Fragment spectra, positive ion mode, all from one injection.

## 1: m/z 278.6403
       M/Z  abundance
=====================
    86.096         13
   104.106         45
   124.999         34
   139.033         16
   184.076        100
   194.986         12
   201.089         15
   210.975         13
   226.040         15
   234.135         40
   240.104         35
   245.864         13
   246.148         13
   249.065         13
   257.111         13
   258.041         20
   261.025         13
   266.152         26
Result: Formula: undetermined. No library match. Retention time: 7.6 min.

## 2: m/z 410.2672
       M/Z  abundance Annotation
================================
    83.087          3   C6H11+
   221.131          3 C10H22O3P+
   229.190          3
   238.255         63 C16H32N+
   239.256          7
   240.028          4
   241.201          3
   256.264         18 C16H34NO+
   257.268          6
   306.880          3
   311.191          4
   331.216          3
   336.213          6
   367.219          4
   391.153          3
   392.258          8 C19H39NO5P+ (loss of H2O)
   395.160          3
   410.266        100 C19H41NO6P+ (precursor)
Result: Best ion formula, uncertain: C19H41NO6P+. Confidence 0.77. Retention time: 7.6 min.

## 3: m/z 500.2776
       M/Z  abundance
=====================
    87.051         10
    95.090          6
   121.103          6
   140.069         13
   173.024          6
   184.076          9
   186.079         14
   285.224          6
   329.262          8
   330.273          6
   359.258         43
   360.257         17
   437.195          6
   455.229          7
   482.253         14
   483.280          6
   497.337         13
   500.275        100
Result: Best ion formula, uncertain: C25H43NO7P+. Retention time: 7.6 min.

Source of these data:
Sample origin: Mus musculus
MS platform: Bruker impact HD (Q-TOF)
Preparation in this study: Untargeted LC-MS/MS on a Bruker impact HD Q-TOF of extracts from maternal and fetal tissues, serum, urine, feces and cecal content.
This injection: time: embryonic day 17.5; material: colon
Project: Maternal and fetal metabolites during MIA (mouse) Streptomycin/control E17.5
